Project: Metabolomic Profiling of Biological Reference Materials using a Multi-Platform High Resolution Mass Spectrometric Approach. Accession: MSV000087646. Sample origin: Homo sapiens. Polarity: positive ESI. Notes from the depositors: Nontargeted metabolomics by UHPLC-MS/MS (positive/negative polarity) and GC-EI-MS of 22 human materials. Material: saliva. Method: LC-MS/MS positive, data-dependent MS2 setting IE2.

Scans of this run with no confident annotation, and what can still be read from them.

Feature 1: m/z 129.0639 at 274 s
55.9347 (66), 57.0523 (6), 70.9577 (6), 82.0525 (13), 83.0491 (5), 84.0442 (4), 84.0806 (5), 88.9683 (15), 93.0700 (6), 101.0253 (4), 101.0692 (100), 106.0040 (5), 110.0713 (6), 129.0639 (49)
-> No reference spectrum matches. No confident formula. Precursor loses CO to 101.0692.

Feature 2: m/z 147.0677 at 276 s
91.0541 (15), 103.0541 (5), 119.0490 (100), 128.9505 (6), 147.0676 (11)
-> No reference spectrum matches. No confident formula. Fragments with one fitting formula: 103.0541 C8H7+, 91.0541 C7H7+.

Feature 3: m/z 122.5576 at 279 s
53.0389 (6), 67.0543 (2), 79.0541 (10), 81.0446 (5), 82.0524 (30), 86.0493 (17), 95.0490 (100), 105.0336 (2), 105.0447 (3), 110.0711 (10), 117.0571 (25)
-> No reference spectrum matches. No confident formula.

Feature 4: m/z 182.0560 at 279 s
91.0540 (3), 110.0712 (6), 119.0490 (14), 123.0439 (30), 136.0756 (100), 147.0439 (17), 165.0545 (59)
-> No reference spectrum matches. No confident formula. Fragments with one fitting formula: 123.0439 C7H7O2+, 110.0712 C5H8N3+.

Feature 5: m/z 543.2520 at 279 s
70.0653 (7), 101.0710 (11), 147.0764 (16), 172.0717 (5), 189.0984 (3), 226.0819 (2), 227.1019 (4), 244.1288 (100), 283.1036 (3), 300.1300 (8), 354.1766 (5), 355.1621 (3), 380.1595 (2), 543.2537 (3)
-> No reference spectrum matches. No confident formula. Fragments with one fitting formula: 147.0764 C5H11N2O3+, 101.0710 C4H9N2O+, 70.0653 C4H8N+.

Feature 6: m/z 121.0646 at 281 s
53.0389 (6, C4H5+), 61.9278 (5), 65.0388 (11, C5H5+), 84.9596 (26), 90.9475 (5), 91.0540 (19, C7H7+), 93.0697 (37, C7H9+), 94.0731 (10), 95.0488 (8, C6H7O+), 102.9702 (6), 103.0542 (20, C8H7+), 104.0575 (36), 105.0449 (5), 121.0647 (100, precursor)
-> The ion is C8H9O+. This scan alone may not settle the call. Confidence 0.98.

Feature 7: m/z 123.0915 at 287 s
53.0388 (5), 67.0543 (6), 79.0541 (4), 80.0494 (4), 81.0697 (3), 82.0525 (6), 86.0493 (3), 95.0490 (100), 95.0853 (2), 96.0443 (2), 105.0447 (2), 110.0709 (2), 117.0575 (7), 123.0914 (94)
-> Likely formula C7H10N2 ([M+H]+, ion C7H11N2+).

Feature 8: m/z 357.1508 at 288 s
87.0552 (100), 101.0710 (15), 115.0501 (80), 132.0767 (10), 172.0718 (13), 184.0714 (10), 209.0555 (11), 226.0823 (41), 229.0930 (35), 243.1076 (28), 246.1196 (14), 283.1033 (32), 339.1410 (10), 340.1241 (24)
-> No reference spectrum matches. Candidate ion formulas, none certain: C13H21N6O6+ (score 0.79, explains 100%). If right, neutral C13H20N6O6, [M+H]+. Under C13H21N6O6+: main product ions: 340.1241 C13H18N5O6+, 339.1410 C13H19N6O5+, 283.1033 C11H15N4O5+, 246.1196 C8H16N5O4+, 243.1076 C9H15N4O4+, 229.0930 C8H13N4O4+, 226.0823 C9H12N3O4+, 209.0555 C9H9N2O4+, 184.0714 C7H10N3O3+, 172.0718 C6H10N3O3+, 132.0767 C4H10N3O2+, 115.0501 C4H7N2O2+, 101.0710 C4H9N2O+, 87.0552 C3H7N2O+. Precursor loses NH3 to 340.1241.

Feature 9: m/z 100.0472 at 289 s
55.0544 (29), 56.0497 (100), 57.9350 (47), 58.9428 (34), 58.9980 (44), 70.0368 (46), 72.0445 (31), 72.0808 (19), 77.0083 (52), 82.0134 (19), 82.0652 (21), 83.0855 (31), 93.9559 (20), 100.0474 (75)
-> Tentative composition C5H7O2+. What was isolated is the M+1 isotope of that ion.

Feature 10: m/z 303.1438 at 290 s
110.0711 (23, C5H8N3+), 113.8725 (2), 120.0807 (9, C8H10N+), 144.1000 (2), 156.0767 (100, C6H10N3O2+), 166.0612 (6, C7H8N3O2+), 212.1181 (4), 257.1385 (9, C14H17N4O+), 268.1069 (5, C15H14N3O2+), 285.1346 (25, C15H17N4O2+), 303.1444 (24, precursor)
-> [M+H]+ of C15H18N4O3; a weak lead is Phe-his, NC(Cc1ccccc1)C(=O)NC(Cc1cnc[nH]1)C(=O)O or something close to it. Confidence 0.58.
Possible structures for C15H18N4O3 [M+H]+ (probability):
  Phe-his, NC(Cc1ccccc1)C(=O)NC(Cc1cnc[nH]1)C(=O)O: 0.58
  NC(Cc1ccccc1)C(=O)C(c1cnc[nH]1)C(N)C(=O)O: 0.05
  none of these: 0.37

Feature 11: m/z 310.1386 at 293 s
84.0443 (5, C4H6NO+), 107.0488 (3), 121.1094 (2), 130.0499 (26, C5H8NO3+), 136.0755 (80, C8H10NO+), 147.0442 (5, C9H7O2+), 147.0762 (100, C5H11N2O3+), 177.1550 (3), 248.0313 (3), 276.0853 (10), 277.9853 (3), 293.1127 (7, C14H17N2O5+), 310.1391 (22, precursor)
-> Likely tyrosylglutamine, NC(=O)CCC(NC(=O)C(N)Cc1ccc(O)cc1)C(=O)O or a close isomer (C14H19N3O5, [M+H]+). Likely class: Carboxylic acids and derivatives. Confidence 0.77.
Possible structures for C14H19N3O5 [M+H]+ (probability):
  tyrosylglutamine, NC(=O)CCC(NC(=O)C(N)Cc1ccc(O)cc1)C(=O)O: 0.77
  none of these: 0.23

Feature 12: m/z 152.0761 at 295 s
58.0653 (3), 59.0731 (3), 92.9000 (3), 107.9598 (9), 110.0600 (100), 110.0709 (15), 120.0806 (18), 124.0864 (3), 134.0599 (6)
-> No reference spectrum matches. No confident formula.

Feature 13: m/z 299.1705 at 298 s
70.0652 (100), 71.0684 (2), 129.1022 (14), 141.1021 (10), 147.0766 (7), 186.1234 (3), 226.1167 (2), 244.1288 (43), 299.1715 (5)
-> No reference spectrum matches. Candidate ion formulas, none certain: C13H23N4O4+ (score 0.77, explains 85%). If right, neutral C13H22N4O4, [M+H]+. Under C13H23N4O4+: peaks explained: 244.1288 C10H18N3O4+, 147.0766 C5H11N2O3+, 141.1021 C7H13N2O+, 129.1022 C6H13N2O+, 70.0652 C4H8N+.

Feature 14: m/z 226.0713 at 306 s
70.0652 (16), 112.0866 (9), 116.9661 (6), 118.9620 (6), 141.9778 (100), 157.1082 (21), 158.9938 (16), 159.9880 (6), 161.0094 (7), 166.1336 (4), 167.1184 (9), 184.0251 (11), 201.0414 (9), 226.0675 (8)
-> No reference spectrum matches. Candidate ion formulas, none certain: C11H16NS2+ (score 0.11, explains 37%). Precursor loses C3H6 to 184.0251. Fragments with one fitting formula: 70.0652 C4H8N+.

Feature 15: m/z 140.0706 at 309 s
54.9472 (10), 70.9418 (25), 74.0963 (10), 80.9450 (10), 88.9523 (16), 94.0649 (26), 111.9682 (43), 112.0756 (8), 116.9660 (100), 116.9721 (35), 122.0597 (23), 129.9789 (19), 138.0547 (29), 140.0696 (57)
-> The ion is C7H10NO2+. Much of the strong signal is not assigned to this ion.

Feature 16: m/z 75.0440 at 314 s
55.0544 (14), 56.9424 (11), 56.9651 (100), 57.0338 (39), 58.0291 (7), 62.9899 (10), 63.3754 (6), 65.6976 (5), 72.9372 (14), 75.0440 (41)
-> Likely formula C3H6O2 ([M+H]+, ion C3H7O2+). Much of the strong signal is not assigned to this ion.

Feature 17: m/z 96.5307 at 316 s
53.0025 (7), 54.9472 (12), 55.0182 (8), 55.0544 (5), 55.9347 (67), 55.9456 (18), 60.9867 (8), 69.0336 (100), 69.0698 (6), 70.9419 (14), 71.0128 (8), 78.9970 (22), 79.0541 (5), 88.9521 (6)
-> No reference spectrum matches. No confident formula.

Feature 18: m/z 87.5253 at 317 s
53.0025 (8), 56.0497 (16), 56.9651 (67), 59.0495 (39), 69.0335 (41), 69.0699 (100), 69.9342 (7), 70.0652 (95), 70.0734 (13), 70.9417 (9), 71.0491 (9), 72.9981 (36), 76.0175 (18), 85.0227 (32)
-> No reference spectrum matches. No confident formula.

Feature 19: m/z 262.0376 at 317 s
116.0527 (4), 119.0489 (3), 120.0164 (2), 136.0757 (48, C8H10NO+ tyrosine immonium), 147.0435 (2), 165.0542 (10, C9H9O3+), 175.1194 (3), 182.0813 (4, C9H12NO3+ from *Oc1ccc(CC(N)C(=O)O)cc1), 199.0063 (3), 216.0324 (100, C8H10NO4S+), 216.0540 (4), 262.0380 (13, precursor)
-> [M+H]+ of C9H11NO6S, probably tyrosine O-sulfate, NC(Cc1ccc(OS(=O)(=O)O)cc1)C(=O)O. Likely class: Carboxylic acids and derivatives. Confidence 0.76.
Possible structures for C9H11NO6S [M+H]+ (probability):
  tyrosine O-sulfate, NC(Cc1ccc(OS(=O)(=O)O)cc1)C(=O)O: 0.76
  none of these: 0.24

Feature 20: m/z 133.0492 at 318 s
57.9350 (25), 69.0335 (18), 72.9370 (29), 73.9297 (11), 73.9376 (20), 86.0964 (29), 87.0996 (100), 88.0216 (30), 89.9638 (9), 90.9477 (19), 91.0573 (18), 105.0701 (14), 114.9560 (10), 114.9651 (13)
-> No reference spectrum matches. No confident formula. Precursor loses CH2O2 + H2O to 69.0335. Fragments with one fitting formula: 69.0335 C4H5O+.

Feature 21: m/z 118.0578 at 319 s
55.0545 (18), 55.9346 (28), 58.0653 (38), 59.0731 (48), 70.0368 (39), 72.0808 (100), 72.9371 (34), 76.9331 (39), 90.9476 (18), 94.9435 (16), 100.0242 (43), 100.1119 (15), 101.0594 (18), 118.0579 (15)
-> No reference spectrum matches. No confident formula. Fragments with one fitting formula: 72.0808 C4H10N+, 58.0653 C3H8N+, 55.0545 C4H7+.

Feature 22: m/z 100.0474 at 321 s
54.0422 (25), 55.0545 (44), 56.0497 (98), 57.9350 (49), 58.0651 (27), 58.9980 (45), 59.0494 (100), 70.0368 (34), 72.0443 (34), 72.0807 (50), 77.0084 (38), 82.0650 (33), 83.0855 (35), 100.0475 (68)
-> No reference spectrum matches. No confident formula. Precursor loses CH2O to 70.0368, CH2O2 to 54.0422.

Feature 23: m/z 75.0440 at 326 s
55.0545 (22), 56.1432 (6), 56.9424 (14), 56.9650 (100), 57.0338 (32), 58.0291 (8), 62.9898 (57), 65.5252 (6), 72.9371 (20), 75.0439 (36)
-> Likely formula C3H6O2 ([M+H]+, ion C3H7O2+). Much of the strong signal is not assigned to this ion.

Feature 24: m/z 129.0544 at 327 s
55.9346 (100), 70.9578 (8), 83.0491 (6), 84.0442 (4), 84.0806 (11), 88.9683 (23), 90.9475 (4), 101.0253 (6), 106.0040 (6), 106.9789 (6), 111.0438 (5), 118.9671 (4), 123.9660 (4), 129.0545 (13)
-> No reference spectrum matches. No confident formula. Fragments with one fitting formula: 83.0491 C5H7O+.

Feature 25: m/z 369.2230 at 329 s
70.0652 (5, C4H8N+), 112.0870 (7, C5H10N3+), 147.1171 (2, C11H15+), 157.1082 (15, C6H13N4O+), 161.1322 (3, C12H17+), 213.1229 (16, C10H17N2O3+), 237.1354 (2, C13H19NO3+•), 254.1606 (13, C11H20N5O2+), 272.1717 (4, C11H22N5O3+), 310.1742 (3, C13H22N6O3+•), 333.2043 (2), 351.2125 (8, C16H27N6O3+), 352.1971 (9, C16H26N5O4+), 369.2244 (100, precursor)
-> Likely H-arg-pro-pro-oh sulfate salt, NC(N)=NCCCC(N)C(=O)N1CCCC1C(=O)N1CCCC1C(=O)O or a close isomer (C16H28N6O4, [M+H]+). Likely class: Polypeptides. Confidence 0.76.
Possible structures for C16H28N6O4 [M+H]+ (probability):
  H-arg-pro-pro-oh sulfate salt, NC(N)=NCCCC(N)C(=O)N1CCCC1C(=O)N1CCCC1C(=O)O: 0.76
  none of these: 0.24

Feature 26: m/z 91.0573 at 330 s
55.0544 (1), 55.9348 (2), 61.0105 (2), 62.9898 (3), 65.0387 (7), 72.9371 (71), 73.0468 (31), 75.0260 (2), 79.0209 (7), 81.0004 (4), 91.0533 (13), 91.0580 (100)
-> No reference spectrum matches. No confident formula. Precursor loses H2O to 73.0468.

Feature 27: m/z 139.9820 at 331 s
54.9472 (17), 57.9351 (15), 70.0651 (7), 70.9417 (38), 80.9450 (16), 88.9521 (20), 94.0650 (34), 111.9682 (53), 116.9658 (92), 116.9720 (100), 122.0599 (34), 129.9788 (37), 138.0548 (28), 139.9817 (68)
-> Likely inorganic or metal-containing ion. Confidence 0.80.

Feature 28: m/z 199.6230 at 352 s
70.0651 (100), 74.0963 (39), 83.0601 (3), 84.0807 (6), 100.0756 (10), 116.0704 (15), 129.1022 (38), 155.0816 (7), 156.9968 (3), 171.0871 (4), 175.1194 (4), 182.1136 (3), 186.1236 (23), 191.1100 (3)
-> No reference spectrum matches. No confident formula.

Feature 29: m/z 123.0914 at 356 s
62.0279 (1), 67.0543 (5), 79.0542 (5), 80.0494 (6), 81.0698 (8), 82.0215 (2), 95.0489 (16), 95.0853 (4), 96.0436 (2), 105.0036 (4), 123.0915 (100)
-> Likely formula C7H10N2 ([M+H]+, ion C7H11N2+).
